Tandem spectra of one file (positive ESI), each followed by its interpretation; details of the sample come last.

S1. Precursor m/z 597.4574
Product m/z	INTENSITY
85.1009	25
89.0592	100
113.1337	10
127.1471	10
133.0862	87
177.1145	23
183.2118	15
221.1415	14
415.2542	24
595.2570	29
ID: C31H65O10+; most likely C31H64O10 as [M+H]+. No structure assigned. Likely class: Organooxygen compounds. RT = 6.3 min.
Annotated peaks: 85.1009: C6H13+; 89.0592: C4H9O2+; 113.1337: C8H17+; 133.0862: C6H13O3+; 183.2118: C13H27+; 415.2542: C18H39O10+
Possible structures for C31H64O10 [M+H]+ (probability): CCCCCCCCCCCCCOCCOCCOCCOCCOCCOCCOCCOCCOCCO, p=0.35; CCCCCCCCCCC(C)COCCOCCOCCOCCOCCOCCOCCOCCOCCO, p=0.04; CC(C)CCCCCCCCCCOCCOCCOCCOCCOCCOCCOCCOCCOCCO, p=0.04; CCCCCCCC(CCCCC)OCCOCCOCCOCCOCCOCCOCCOCCOCCO, p=0.03; something else, p=0.54

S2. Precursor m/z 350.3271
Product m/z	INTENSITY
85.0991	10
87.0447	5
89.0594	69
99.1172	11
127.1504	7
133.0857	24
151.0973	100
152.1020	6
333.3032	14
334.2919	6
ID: Tentatively 2-[2-(2-tridecoxyethoxy)ethoxy]ethanol, CCCCCCCCCCCCCOCCOCCOCCO or a related isomer (C19H40O4, [M+NH4]+). Likely class: Organooxygen compounds. RT = 6.4 min.
Annotated peaks: 87.0447: C4H7O2+; 99.1172: C7H15+; 151.0973: C6H15O4+
Possible structures for C19H40O4 [M+NH4]+ (probability): 2-[2-(2-tridecoxyethoxy)ethoxy]ethanol, CCCCCCCCCCCCCOCCOCCOCCO, p=0.69; something else, p=0.31

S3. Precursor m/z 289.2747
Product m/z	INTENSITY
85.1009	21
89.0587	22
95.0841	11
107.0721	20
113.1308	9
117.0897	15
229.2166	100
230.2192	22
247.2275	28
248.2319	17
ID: Tentative composition C17H37O3+. A better scan would help confirm this. RT = 6.4 min.
Annotated peaks: 85.1009: C6H13+; 229.2166: C14H29O2+ (C3H8O lost); 247.2275: C14H31O3+ (C3H6 lost)
Possible structures for C17H36O3 [M+H]+ (probability): 2-(2-tridecoxyethoxy)ethanol, CCCCCCCCCCCCCOCCOCCO, p=0.12; 2-[2-(11-methyldodecoxy)ethoxy]ethanol, CC(C)CCCCCCCCCCOCCOCCO, p=0.06; something else, p=0.82

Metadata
Species: Homo sapiens
Mass spectrometer: maXis
Run details: material: stool; recent antibiotic use: Never; extract: ethanol extraction; clinical group: rotavirus vaccine responder
Study: CMI - UVA Fecal Metabolomics 10.11.2018
Tags: CMI, GNPS, Fecal, Metabolomics
MassIVE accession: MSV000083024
